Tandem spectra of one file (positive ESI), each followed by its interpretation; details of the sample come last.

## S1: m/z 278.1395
(70.0659, 100) "C4H8N+",(79.0218, 35),(130.0868, 30) "C6H12NO2+",(278.1391, 77) "C15H20NO4+ precursor"
Annotation: Tentative composition C15H20NO4+. A better scan would help confirm this. Confidence 0.73.
Candidates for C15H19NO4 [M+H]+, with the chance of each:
COC(=O)C1CCCN1C(=O)C(O)Cc1ccccc1 (in silico) (13%)
not listed (87%)

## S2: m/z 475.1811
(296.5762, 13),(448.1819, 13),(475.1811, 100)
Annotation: The ion is C21H31O12+. A better scan would help confirm this.

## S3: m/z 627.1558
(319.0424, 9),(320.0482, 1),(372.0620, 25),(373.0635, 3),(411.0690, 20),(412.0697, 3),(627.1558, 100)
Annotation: The ion is C27H31O17+. A better scan would help confirm this.

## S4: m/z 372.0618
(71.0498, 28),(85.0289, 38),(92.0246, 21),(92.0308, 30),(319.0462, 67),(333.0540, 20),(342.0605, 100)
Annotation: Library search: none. No formula scored well. Small ions: 92.0246 C4H2N3+, 85.0289 C4H5O2+.

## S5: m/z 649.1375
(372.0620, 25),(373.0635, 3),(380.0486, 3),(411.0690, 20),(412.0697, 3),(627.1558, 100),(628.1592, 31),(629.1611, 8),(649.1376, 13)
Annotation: Tentative composition C27H30NaO17+. Some main peaks are unassigned, so the spectrum may be mixed.

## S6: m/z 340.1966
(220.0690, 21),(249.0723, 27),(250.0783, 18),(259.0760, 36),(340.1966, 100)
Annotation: The ion is C14H30NO8+. A better scan would help confirm this. Some main peaks are unassigned, so the spectrum may be mixed.

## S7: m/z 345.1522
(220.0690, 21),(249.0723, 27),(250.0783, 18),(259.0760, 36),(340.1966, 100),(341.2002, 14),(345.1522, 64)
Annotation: The ion is C14H26NaO8+. Another ion of the same compound would help confirm this. Some main peaks are unassigned, so the spectrum may be mixed.

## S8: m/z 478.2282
(69.0341, 63) "C4H5O+",(85.0288, 45) "C4H5O2+",(87.0443, 69) "C4H7O2+",(92.0255, 34) "C6H4O+•",(97.0287, 92) "C5H5O2+",(107.0490, 93) "C7H7O+",(115.0389, 99) "C5H7O3+",(133.0497, 100) "C5H9O4+",(149.0963, 37) "C10H13O+",(303.0503, 41)
Annotation: Likely CC(CCc1ccc(O)cc1)OC1OC(COC2OCC(O)(CO)C2O)C(O)C(O)C1O or a close isomer (C21H32O11, [M+NH4]+). Confidence 0.84.
Candidates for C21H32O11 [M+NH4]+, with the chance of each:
CC(CCc1ccc(O)cc1)OC1OC(COC2OCC(O)(CO)C2O)C(O)C(O)C1O (31%)
CC(CCc1ccc(O)cc1)OC1OC(COC2OC(CO)C(O)C2O)C(O)C(O)C1O (3%)
CC(O)CCc1ccc(OC2OC(COC3OCC(O)(CO)C3O)C(O)C(O)C2O)cc1 (in silico) (3%)
not listed (63%)
